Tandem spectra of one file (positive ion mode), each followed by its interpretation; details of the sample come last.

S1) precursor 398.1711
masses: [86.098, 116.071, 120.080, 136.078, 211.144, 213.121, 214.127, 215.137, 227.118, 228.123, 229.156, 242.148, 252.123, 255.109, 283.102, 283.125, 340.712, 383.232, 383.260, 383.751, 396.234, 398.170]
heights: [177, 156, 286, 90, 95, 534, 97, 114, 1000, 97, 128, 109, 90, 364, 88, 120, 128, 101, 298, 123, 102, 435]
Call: Likely formula C21H23N3O5 ([M+H]+, ion C21H24N3O5+). Likely class: Carboxylic acids and derivatives. A better scan would help confirm this. Estimated probability 0.89. RT = 3.6 min.
Peak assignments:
- 398.170 C21H24N3O5+ (precursor)
- 283.125 C13H19N2O5+
- 252.123 C13H18NO4+
- 227.118 C14H15N2O+
- 213.121 C10H17N2O3+
- 211.144 C11H19N2O2+
- 120.080 C8H10N+
- 116.071 C5H10NO2+

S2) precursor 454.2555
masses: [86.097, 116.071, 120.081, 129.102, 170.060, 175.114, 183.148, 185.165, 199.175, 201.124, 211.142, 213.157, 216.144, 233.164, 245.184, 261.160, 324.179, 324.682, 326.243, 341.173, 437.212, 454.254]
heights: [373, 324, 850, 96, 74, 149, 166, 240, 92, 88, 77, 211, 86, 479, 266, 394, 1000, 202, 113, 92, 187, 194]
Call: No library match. No formula scored well. Low-mass fragments fit 120.081 C8H10N+, 116.071 C5H10NO2+, 86.097 C5H12N+. Often a marker: 120.081 (phenylalanine immonium), 86.097 (leucine or isoleucine immonium); isomers are possible. RT = 3.7 min

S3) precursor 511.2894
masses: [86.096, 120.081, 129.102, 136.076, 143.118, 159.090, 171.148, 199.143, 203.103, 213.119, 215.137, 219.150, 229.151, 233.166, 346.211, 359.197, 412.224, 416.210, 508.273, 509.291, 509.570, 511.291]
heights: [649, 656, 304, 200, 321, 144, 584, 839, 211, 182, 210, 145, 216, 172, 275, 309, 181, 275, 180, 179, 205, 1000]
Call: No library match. No formula scored well. Low-mass fragments fit 120.081 C8H10N+, 86.096 C5H12N+. Often a marker: 120.081 (phenylalanine immonium), 86.096 (leucine or isoleucine immonium); isomers are possible. RT = 3.6 min

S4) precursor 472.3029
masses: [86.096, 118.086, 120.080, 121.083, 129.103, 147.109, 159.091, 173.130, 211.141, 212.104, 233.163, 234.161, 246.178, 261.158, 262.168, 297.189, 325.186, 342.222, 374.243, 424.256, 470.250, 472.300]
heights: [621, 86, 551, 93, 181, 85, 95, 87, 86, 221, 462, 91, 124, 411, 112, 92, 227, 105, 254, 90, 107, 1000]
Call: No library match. No formula scored well. Low-mass fragments fit 129.103 C6H13N2O+, 118.086 C5H12NO2+, 86.096 C5H12N+. Often a marker: 86.096 (leucine or isoleucine immonium); isomers are possible. RT = 3.6 min

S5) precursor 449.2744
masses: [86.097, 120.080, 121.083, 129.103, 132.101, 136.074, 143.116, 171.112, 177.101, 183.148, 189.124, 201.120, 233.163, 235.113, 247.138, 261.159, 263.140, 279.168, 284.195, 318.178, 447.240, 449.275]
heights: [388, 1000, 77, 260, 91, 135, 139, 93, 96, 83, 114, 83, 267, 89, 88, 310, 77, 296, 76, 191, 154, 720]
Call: Tentative composition C23H37N4O5+. Estimated probability 0.78. RT = 3.7 min.
Peak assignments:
- 449.275 C23H37N4O5+ (precursor)
- 318.178 C17H24N3O3+
- 284.195 C14H26N3O3+
- 263.140 C14H19N2O3+
- 261.159 C15H21N2O2+
- 247.138 C9H19N4O4+
- 233.163 C14H21N2O+
- 189.124 C8H17N2O3+
- 183.148 C10H19N2O+
- 177.101 C10H13N2O+
- 171.112 C8H15N2O2+
- 143.116 C7H15N2O+
- 136.074 C8H10NO+
- 132.101 C6H14NO2+
- 129.103 C6H13N2O+
- 120.080 C8H10N+
- 86.097 C5H12N+

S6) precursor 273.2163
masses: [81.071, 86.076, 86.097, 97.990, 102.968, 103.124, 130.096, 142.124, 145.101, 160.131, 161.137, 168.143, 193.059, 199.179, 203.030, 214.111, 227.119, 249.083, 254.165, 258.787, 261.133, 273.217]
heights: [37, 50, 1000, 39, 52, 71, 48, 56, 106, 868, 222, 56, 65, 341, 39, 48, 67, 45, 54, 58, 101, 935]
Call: Likely formula C14H28N2O3 ([M+H]+, ion C14H29N2O3+). Estimated probability 0.89. RT = 3.5 min.
Chance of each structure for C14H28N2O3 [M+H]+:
- CC(C)CC(CNC(=O)C(N)CC(C)C)CC(=O)O 0.10
- CCOC(=O)C(NC(=O)C(N)CC(C)C)C(C)CC (in silico) 0.04
- not listed 0.86
Peak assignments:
- 273.217 C14H29N2O3+ (precursor)
- 199.179 C11H23N2O+
- 145.101 C11H13+
- 103.124 C5H15N2+
- 86.097 C5H12N+

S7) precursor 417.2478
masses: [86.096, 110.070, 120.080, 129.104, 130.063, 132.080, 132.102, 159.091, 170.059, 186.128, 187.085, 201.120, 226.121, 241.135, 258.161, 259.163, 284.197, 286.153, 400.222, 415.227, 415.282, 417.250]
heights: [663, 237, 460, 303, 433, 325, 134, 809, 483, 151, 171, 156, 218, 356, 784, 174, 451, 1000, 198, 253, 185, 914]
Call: [M+H]+ of C22H32N4O4; a weak lead is CCC(C)C(NC(=O)C(NC(=O)C(N)Cc1c[nH]c2ccccc12)C(C)C)C(=O)O or something close to it. Estimated probability 0.51. RT = 3.5 min.
Chance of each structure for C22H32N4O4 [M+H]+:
- CC(C)CC(NC(=O)C(NC(=O)C(N)Cc1c[nH]c2ccccc12)C(C)C)C(=O)O 0.14
- CCC(C)C(NC(=O)C(NC(=O)C(N)Cc1c[nH]c2ccccc12)C(C)C)C(=O)O 0.10
- not listed 0.76
Peak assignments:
- 417.250 C22H33N4O4+ (precursor)
- 400.222 C22H30N3O4+
- 286.153 C16H20N3O2+
- 226.121 C15H16NO+
- 187.085 C11H11N2O+
- 186.128 C13H16N+
- 170.059 C11H8NO+
- 159.091 C10H11N2+
- 132.102 C6H14NO2+
- 132.080 C9H10N+
- 130.063 C9H8N+
- 120.080 C8H10N+
- 110.070 C5H8N3+
- 86.096 C5H12N+

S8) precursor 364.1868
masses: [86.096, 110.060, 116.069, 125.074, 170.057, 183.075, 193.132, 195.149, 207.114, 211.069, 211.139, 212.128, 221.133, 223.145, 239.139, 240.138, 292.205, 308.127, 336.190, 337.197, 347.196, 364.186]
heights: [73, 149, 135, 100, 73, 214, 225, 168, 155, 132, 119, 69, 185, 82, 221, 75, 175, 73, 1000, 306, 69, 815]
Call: Tentative composition C18H26N3O5+. A better scan would help confirm this. Estimated probability 0.89. RT = 3.6 min.
Peak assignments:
- 364.186 C18H26N3O5+ (precursor)
- 336.190 C17H26N3O4+
- 240.138 C16H18NO+
- 239.139 C12H19N2O3+
- 223.145 C12H19N2O2+
- 221.133 C17H17+
- 212.128 C11H18NO3+
- 211.069 C9H11N2O4+
- 207.114 C16H15+
- 195.149 C11H19N2O+
- 193.132 C11H17N2O+
- 183.075 C8H11N2O3+
- 116.069 C5H10NO2+
- 110.060 C6H8NO+
- 86.096 C5H12N+

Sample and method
Species: Mus musculus
MS platform: maXis
Preparation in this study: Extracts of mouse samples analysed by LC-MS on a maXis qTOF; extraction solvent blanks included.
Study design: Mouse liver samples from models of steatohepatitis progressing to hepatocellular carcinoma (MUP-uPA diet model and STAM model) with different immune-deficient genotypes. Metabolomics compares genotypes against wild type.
Sample metadata: genotype: wild type; model: MUP-uPA
Project: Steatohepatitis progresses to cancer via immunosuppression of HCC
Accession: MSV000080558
